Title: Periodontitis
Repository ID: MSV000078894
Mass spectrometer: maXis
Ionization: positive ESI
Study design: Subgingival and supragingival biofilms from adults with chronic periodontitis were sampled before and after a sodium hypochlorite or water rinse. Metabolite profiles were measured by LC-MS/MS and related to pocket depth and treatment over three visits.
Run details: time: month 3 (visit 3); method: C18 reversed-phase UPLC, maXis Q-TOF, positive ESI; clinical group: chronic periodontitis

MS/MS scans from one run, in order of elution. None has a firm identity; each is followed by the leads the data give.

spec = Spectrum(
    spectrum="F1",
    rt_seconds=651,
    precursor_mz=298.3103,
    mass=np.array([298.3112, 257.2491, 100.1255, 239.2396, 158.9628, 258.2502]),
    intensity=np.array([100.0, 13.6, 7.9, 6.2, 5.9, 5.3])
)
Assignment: Best ion formula, uncertain: C19H40NO+.

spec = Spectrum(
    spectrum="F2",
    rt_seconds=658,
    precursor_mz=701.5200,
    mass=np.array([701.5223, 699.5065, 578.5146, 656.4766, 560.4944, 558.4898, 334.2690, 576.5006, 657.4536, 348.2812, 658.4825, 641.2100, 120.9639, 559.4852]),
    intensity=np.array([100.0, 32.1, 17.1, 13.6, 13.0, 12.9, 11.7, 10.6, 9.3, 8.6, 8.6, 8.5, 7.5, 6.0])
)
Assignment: Best ion formula, uncertain: C36H75N2NaO7P+. This ion alone may not settle the call. Estimated probability 0.85.
Annotated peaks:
576.5006 = C34H67NNaO4+
578.5146 = C34H69NNaO4+
657.4536 = C33H67N2NaO7P+
658.4825 = C34H70NNaO7P+
701.5223 = C36H75N2NaO7P+ (precursor)

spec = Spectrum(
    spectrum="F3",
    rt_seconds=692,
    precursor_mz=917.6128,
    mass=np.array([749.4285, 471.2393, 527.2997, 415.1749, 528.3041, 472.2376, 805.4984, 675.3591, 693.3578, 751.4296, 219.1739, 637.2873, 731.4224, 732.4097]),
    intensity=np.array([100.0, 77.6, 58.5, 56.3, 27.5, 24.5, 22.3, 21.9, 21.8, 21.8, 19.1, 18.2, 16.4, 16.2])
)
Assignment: [M+H]+ of C56H84O10; best candidate, uncertain: CC(C)(C)c1cc(CCC(=O)OCC(CO)(COC(=O)CCc2cc(C(C)(C)C)c(O)c(C(C)(C)C)c2)COC(=O)CCc2cc(C(C)(C)C)c(O)c(C(C)(C)C)c2)cc(C(C)(C)C)c1O. Estimated probability 0.63.
Structure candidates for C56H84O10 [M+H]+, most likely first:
CC(C)(C)c1cc(CCC(=O)OCC(CO)(COC(=O)CCc2cc(C(C)(C)C)c(O)c(C(C)(C)C)c2)COC(=O)CCc2cc(C(C)(C)C)c(O)c(C(C)(C)C)c2)cc(C(C)(C)C)c1O (63%)
not listed (37%)
Annotated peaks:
219.1739 = C15H23O+
415.1749 = C23H27O7+
471.2393 = C27H35O7+
527.2997 = C31H43O7+
675.3591 = C40H51O9+
693.3578 = C40H53O10+
731.4224 = C44H59O9+
749.4285 = C44H61O10+
805.4984 = C48H69O10+

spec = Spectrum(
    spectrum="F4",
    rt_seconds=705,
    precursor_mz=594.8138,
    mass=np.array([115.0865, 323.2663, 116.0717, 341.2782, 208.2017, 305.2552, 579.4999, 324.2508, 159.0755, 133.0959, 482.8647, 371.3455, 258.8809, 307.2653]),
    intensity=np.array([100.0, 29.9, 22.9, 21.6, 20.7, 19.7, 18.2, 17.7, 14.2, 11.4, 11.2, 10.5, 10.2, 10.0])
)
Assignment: No confident match or formula.

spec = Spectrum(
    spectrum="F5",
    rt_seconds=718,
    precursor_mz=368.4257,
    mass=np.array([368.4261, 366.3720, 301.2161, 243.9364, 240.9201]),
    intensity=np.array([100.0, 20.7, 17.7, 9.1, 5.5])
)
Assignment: Best ion formula, uncertain: C25H54N+.

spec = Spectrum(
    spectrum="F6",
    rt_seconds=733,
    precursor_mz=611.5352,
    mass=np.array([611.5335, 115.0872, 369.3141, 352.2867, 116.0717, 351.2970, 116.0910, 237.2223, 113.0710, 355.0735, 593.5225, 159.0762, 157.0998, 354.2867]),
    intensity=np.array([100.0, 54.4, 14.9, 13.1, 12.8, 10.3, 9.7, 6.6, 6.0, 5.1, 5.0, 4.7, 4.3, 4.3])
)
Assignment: Likely formula C36H70N2O5 ([M+H]+, ion C36H71N2O5+). Class: Carboxylic acids and derivatives. Estimated probability 0.93.
Structure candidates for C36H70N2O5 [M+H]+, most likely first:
CCCCCCCCCCCCCC(CC(=O)NC(CCCN)C(=O)O)OC(=O)CCCCCCCCCCCC(C)C (in silico) (8%)
CCCCCCCCCCCCCCC(=O)OC(CCCCCCCCCCCCC)CC(=O)NC(CCCN)C(=O)O (in silico) (3%)
CC(C)CCCCCCCCCCCC(=O)OC(CCCCCCCCCCC(C)C)CC(=O)NC(CCCN)C(=O)O (in silico) (3%)
not listed (86%)
Annotated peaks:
113.0710 = C5H9N2O+
115.0872 = C5H11N2O+
116.0717 = C5H10NO2+
157.0998 = C12H13+
159.0762 = C6H11N2O3+
237.2223 = C16H29O+
352.2867 = C21H38NO3+
369.3141 = C21H41N2O3+
593.5225 = C36H69N2O4+
611.5335 = C36H71N2O5+ (precursor)

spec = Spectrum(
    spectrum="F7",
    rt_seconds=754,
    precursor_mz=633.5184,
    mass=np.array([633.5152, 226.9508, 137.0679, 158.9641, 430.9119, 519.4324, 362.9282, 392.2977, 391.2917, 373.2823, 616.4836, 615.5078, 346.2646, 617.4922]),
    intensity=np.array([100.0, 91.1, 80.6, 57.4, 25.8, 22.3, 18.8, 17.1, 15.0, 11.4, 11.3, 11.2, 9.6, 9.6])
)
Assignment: The ion is C36H70N2NaO5+. This ion alone may not settle the call.

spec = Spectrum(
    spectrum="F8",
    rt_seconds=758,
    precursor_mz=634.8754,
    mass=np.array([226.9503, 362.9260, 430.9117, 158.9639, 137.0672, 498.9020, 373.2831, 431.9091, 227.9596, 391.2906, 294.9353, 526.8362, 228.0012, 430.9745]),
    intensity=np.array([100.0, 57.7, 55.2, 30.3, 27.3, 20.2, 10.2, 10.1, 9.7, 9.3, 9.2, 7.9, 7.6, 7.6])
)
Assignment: Reads as inorganic or metal-containing ion. Estimated probability 0.80.

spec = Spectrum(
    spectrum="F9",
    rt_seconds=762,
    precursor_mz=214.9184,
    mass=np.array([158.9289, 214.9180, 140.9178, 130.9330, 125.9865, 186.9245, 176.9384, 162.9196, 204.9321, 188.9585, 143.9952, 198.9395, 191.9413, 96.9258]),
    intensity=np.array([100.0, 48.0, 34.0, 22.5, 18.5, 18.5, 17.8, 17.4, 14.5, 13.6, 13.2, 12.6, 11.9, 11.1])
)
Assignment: Losses from the precursor: CO to 186.9245, C2H2O3 to 140.9178.

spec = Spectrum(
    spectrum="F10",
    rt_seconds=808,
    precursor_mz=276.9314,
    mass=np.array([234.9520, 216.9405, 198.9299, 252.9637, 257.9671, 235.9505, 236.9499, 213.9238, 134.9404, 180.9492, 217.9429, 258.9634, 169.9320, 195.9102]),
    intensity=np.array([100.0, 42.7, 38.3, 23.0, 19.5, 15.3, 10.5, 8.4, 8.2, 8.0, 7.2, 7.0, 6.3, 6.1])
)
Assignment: Reads as inorganic or metal-containing ion. Estimated probability 0.80.
